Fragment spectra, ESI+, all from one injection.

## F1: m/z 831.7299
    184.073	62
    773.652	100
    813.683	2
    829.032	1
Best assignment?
A weak lead: SM 43:0;O2, C48H99N2O6P, [M+H]+. Confidence 0.68. RT = 7.4 min.
Annotated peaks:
  m/z 773.652 C44H90N2O6P+
  m/z 184.073 C5H15NO4P+

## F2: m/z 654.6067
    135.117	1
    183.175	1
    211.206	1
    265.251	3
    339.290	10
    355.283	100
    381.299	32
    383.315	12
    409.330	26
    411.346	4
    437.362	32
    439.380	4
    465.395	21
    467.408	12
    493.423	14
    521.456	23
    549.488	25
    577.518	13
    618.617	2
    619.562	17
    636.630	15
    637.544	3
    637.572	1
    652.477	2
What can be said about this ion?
Best ion formula, uncertain: C40H80NO5+. A better scan would help confirm this. RT = 8.3 min

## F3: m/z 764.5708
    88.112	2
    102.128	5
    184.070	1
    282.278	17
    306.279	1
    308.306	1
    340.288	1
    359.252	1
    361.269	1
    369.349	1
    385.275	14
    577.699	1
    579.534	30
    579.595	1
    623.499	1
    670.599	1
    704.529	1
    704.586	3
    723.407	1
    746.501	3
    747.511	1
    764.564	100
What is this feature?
Small ions: 102.128 C6H16N+, 88.112 C5H14N+. RT = 8.5 min

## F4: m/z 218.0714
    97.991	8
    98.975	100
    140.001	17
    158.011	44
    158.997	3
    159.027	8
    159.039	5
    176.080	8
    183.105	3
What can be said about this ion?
Probably not a sample metabolite as such: calcium adduct ion, CaC7H16NO4+. Confidence 0.62. RT = 8.7 min

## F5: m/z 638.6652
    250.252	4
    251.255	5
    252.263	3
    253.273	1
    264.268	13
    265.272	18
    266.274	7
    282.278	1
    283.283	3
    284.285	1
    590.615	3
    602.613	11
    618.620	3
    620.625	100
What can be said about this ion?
Likely inorganic or metal-containing ion. Confidence 0.80. RT = 8.7 min

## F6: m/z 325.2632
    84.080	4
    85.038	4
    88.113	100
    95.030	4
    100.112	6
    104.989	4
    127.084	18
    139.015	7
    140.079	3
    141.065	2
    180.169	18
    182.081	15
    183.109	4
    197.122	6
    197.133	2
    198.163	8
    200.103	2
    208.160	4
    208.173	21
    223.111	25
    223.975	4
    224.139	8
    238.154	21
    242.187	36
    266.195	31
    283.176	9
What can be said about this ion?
Small ions: 100.112 C6H14N+, 88.113 C5H14N+. RT = 9.5 min

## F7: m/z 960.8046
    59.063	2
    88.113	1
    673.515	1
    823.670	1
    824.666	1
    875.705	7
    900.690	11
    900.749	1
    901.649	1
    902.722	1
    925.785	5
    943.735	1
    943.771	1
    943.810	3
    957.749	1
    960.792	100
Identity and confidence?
Composition C60H107NNaO6+; not identified further. Another ion of the same compound would help confirm this. RT = 9.8 min

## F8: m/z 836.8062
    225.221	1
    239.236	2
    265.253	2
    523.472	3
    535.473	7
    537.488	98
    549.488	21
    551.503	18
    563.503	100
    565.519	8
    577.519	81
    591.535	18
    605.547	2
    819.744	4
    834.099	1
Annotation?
Best ion formula, uncertain: C53H106NO5+. RT = 10.4 min

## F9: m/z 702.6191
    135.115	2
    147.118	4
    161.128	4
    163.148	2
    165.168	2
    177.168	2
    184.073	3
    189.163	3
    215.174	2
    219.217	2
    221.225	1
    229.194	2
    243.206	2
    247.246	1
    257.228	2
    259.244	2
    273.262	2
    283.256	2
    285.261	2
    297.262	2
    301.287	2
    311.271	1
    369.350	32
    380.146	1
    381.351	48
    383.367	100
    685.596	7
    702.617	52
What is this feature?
[M+NH4]+ of C48H76O2; a weak lead is SE 28:1/20:5, CCC=CCC=CCC=CCC=CCC=CCCCC(=O)OC1CCC2(C)C(=CCC3C2CCC2(C)C(C(C)CCC(C)C(C)C)CCC32)C1 or something close to it. Likely class: Steroids and steroid derivatives. Confidence 0.55. RT = 10.4 min.
Annotated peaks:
  m/z 702.617 C48H80NO2+ (precursor)
  m/z 685.596 C48H77O2+
  m/z 383.367 C28H47+
  m/z 381.351 C28H45+
  m/z 369.350 C27H45+
Ranked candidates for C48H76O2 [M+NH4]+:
  SE 28:1/20:5, CCC=CCC=CCC=CCC=CCC=CCCCC(=O)OC1CCC2(C)C(=CCC3C2CCC2(C)C(C(C)CCC(C)C(C)C)CCC32)C1: 55%
  not listed: 45%

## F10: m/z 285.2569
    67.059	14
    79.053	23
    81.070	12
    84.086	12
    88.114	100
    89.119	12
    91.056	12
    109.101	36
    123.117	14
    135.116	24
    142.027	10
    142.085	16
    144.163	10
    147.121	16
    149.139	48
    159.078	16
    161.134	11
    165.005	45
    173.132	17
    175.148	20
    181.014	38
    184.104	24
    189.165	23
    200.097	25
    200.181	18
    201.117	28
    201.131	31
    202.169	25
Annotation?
Small ions: 173.132 C13H17+, 123.117 C9H15+, 109.101 C8H13+, 81.070 C6H9+, 79.053 C6H7+. RT = 10.9 min

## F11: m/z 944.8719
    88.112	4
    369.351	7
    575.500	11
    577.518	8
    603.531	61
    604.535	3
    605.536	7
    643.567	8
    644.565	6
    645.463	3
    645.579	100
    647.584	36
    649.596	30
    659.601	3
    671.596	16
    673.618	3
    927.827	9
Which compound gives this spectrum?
Best ion formula, uncertain: C60H114NO6+. Confidence 0.54. RT = 11.0 min.
Annotated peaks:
  m/z 671.596 C44H79O4+
  m/z 647.584 C41H77NO4+•
  m/z 645.579 C42H77O4+
  m/z 644.565 C41H74NO4+
  m/z 643.567 C42H75O4+
  m/z 577.518 C37H69O4+
  m/z 369.351 C27H45+

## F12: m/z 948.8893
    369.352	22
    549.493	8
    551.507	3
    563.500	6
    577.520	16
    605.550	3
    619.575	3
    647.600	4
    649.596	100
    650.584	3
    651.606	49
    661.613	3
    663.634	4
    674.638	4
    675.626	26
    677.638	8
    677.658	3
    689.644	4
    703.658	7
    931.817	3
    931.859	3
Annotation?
Best ion formula, uncertain: C60H118NO6+. A better scan would help confirm this. RT = 11.4 min

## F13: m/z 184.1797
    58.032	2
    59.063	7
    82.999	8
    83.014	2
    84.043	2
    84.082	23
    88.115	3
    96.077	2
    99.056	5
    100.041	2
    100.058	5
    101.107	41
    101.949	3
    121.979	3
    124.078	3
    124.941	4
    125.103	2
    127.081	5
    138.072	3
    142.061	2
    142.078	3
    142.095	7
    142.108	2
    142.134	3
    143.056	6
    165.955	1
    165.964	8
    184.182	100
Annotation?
Best ion formula, uncertain: C10H22N3+. Another ion of the same compound would help confirm this. Confidence 0.76. RT = 11.6 min.
Annotated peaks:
  m/z 184.182 C10H22N3+ (precursor)
  m/z 142.134 C7H16N3+
  m/z 101.107 C5H13N2+
  m/z 84.082 C5H10N+

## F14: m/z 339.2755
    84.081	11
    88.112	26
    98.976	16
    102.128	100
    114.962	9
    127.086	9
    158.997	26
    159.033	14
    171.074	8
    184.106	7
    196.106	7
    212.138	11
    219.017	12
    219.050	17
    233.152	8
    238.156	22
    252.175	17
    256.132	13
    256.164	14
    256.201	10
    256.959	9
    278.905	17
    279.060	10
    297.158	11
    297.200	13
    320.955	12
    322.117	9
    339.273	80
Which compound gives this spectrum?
Small ions: 102.128 C6H16N+, 88.112 C5H14N+, 84.081 C5H10N+. RT = 11.7 min

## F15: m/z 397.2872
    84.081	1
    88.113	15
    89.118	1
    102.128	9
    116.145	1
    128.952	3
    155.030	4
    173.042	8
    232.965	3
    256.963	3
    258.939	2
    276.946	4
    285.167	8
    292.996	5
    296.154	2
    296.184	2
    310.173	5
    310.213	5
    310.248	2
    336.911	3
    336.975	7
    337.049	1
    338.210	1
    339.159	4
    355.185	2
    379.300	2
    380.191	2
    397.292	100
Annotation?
Small ions: 102.128 C6H16N+, 88.113 C5H14N+, 84.081 C5H10N+. RT = 12.7 min

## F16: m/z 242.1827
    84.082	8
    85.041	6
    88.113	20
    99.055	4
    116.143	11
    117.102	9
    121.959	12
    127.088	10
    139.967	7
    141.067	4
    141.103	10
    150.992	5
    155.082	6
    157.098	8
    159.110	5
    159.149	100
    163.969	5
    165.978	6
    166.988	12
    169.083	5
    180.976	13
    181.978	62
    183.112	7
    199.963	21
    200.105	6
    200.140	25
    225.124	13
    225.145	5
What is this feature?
Small ions: 117.102 C5H13N2O+, 116.143 C7H18N+. RT = 13.4 min

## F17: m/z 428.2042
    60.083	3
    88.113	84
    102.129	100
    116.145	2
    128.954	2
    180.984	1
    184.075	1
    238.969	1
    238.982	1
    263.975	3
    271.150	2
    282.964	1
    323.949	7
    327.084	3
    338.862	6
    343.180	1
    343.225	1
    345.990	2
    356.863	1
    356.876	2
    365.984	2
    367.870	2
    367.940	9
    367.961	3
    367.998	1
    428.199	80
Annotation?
Small ions: 102.129 C6H16N+, 88.113 C5H14N+. Candidate ion formulas, none certain: C17H35NO9P+, score 0.31. RT = 14.9 min

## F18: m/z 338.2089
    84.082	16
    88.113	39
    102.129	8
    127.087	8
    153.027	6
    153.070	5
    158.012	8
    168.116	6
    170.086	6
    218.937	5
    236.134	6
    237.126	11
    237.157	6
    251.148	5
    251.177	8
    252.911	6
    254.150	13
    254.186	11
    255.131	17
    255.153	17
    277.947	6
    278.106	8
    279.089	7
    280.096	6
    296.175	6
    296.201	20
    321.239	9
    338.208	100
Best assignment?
Small ions: 127.087 C6H11N2O+, 102.129 C6H16N+, 88.113 C5H14N+. RT = 15.5 min

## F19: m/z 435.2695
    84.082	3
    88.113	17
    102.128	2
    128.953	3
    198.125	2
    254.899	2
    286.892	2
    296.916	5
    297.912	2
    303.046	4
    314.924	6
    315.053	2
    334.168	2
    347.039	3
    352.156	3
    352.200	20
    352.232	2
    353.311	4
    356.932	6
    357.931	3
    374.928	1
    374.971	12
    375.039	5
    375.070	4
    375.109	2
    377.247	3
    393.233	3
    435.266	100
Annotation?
Small ions: 102.128 C6H16N+, 88.113 C5H14N+. RT = 15.8 min

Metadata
Source: Homo sapiens
This injection: treatment: rest; clinical group: healthy control; material: plasma; method: reversed-phase LC-MS, positive mode, QTOF
Dataset: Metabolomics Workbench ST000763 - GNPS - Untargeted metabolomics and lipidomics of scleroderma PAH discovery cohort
